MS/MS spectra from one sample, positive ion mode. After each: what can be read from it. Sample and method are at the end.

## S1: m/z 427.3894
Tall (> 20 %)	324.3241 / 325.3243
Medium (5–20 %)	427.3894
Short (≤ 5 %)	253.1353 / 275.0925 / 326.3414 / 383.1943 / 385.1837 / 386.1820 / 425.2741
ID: Tentative composition C25H51N2O3+. A better scan would help confirm this. RT 6.4 min.
Peaks:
  324.3241 C21H42NO+
  427.3894 C25H51N2O3+ precursor
Structure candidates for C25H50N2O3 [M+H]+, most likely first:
  0.35 carboxymethyl-dimethyl-[3-(octadecanoylamino)propyl]azanium, CCCCCCCCCCCCCCCCCC(=O)NCCC[N+](C)(C)CC(=O)[O-]
  0.06 CC(C)CCCCCCCCCCCCCCC(=O)NCCC[N+](C)(C)CC(=O)[O-]
  0.59 not listed

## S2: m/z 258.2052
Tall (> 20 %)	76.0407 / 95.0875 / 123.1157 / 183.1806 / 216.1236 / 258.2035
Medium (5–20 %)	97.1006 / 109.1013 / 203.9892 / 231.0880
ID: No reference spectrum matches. No confident formula. Low-mass fragments fit 109.1013 C8H13+, 97.1006 C7H13+. RT 5.5 min.

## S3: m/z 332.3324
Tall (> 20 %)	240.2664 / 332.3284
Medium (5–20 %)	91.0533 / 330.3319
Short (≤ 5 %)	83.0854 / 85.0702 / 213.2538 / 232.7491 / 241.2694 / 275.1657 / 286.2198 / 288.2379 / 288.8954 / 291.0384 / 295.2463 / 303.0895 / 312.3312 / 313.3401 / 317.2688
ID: Ion formula C23H42N+; adduct and structure open. RT 6.2 min.

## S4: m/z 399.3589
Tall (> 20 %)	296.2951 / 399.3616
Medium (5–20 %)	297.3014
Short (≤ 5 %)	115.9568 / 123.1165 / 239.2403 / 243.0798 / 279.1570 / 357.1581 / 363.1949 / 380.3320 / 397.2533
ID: [M+H]+ of C23H46N2O3; probably pendecamaine, CCCCCCCCCCCCCCCC(=O)NCCC[N+](C)(C)CC(=O)[O-] or a near isomer. Likely class: Carboxylic acids and derivatives. RT 5.9 min.
Peaks:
  296.2951 C19H38NO+
  399.3616 C23H47N2O3+ precursor
Structure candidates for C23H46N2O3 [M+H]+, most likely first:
  0.79 pendecamaine, CCCCCCCCCCCCCCCC(=O)NCCC[N+](C)(C)CC(=O)[O-]
  0.21 not listed

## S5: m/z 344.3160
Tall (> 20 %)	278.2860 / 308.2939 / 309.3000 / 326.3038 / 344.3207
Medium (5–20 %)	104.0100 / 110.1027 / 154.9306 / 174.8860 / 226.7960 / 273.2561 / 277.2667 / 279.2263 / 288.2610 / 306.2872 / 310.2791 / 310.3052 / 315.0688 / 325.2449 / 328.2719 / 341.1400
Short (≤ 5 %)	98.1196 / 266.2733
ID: Ion C20H42NO3+, likely [M+H]+ of C20H41NO3; structure open. RT 5.4 min.
Peaks:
  273.2561 C20H33+ (loss of H9NO3)
  278.2860 C19H36N+ (loss of CH6O3)
  308.2939 C20H38NO+ (loss of 2 H2O)
  326.3038 C20H40NO2+ (loss of H2O)

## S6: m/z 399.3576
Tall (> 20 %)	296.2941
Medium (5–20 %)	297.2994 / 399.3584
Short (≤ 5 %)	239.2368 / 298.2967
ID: [M+H]+ of C23H46N2O3; probably pendecamaine, CCCCCCCCCCCCCCCC(=O)NCCC[N+](C)(C)CC(=O)[O-] or a near isomer. Likely class: Carboxylic acids and derivatives. RT 5.9 min.
Peaks:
  296.2941 C19H38NO+
  399.3584 C23H47N2O3+ precursor
Structure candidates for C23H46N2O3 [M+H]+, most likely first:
  0.80 pendecamaine, CCCCCCCCCCCCCCCC(=O)NCCC[N+](C)(C)CC(=O)[O-]
  0.20 not listed

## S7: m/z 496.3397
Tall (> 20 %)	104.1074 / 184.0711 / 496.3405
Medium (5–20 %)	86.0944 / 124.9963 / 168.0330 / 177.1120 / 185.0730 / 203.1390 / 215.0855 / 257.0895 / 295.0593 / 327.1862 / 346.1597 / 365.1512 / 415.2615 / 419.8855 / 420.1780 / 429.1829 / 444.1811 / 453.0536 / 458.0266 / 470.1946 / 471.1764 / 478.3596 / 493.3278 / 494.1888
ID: Ion formula C24H51NO7P+; adduct and structure open. RT 5.9 min.

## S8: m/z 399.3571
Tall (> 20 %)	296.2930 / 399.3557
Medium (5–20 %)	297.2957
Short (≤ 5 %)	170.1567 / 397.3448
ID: [M+H]+ of C23H46N2O3; probably pendecamaine, CCCCCCCCCCCCCCCC(=O)NCCC[N+](C)(C)CC(=O)[O-] or a near isomer. Likely class: Carboxylic acids and derivatives. RT 5.8 min.
Peaks:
  296.2930 C19H38NO+
  399.3557 C23H47N2O3+ precursor
Structure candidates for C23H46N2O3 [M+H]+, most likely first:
  0.80 pendecamaine, CCCCCCCCCCCCCCCC(=O)NCCC[N+](C)(C)CC(=O)[O-]
  0.20 not listed

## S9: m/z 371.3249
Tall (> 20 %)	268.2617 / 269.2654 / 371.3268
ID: Tentative composition C21H43N2O3+. A better scan would help confirm this. RT 5.3 min.
Peaks:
  268.2617 C17H34NO+
  371.3268 C21H43N2O3+ precursor

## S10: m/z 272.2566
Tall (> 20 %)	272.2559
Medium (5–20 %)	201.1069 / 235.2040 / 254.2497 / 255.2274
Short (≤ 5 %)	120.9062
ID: Tentative composition C16H34NO2+. A better scan would help confirm this. RT 6.1 min.

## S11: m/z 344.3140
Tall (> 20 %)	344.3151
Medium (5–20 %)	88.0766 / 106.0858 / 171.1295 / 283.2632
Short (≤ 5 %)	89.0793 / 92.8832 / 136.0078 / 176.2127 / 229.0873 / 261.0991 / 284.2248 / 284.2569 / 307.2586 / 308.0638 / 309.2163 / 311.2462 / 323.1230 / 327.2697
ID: Ion C20H42NO3+, likely [M+H]+ of C20H41NO3; structure open. RT 6.0 min.

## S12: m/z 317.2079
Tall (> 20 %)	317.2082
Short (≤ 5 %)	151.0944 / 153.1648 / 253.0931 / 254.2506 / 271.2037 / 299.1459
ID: Ion formula C18H30NaO3+; adduct and structure open. This ion alone may not settle the call. RT 6.1 min.

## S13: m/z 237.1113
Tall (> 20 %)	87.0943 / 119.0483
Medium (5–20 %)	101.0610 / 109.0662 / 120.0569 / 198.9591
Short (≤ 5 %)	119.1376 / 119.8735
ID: Ion formula C13H17O4+; adduct and structure open. Likely class: Benzene and substituted derivatives. A better scan would help confirm this. RT 5.5 min.
Peaks:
  119.0483 C8H7O+
  120.0569 C8H8O+•

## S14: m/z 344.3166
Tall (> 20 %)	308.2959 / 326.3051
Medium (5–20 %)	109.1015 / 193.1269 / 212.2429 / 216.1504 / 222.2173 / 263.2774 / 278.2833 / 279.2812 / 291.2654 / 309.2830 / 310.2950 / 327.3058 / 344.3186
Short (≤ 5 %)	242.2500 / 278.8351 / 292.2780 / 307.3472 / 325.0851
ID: Ion C20H42NO3+, likely [M+H]+ of C20H41NO3; structure open. A better scan would help confirm this. RT 5.4 min.
Peaks:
  109.1015 C8H13+
  278.2833 C19H36N+ (loss of CH6O3)
  308.2959 C20H38NO+ (loss of 2 H2O)
  326.3051 C20H40NO2+ (loss of H2O)
  344.3186 C20H42NO3+ precursor

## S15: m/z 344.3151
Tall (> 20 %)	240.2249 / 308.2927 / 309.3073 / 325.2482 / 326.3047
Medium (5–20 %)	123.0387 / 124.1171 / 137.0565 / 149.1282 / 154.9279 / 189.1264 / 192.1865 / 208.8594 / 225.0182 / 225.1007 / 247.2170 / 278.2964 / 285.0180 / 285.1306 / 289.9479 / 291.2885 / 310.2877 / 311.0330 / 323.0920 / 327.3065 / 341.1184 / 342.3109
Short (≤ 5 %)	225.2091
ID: Tentatively the lipid Cer 20:0;O2 (C20H41NO3, [M+H]+). Some main peaks are unassigned, so the spectrum may be mixed. RT 5.4 min.

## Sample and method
Organism: Homo sapiens
MS platform: maXis
Preparation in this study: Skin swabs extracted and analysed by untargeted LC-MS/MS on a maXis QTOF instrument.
Clinical group: psoriasis
Material: skin swab
Data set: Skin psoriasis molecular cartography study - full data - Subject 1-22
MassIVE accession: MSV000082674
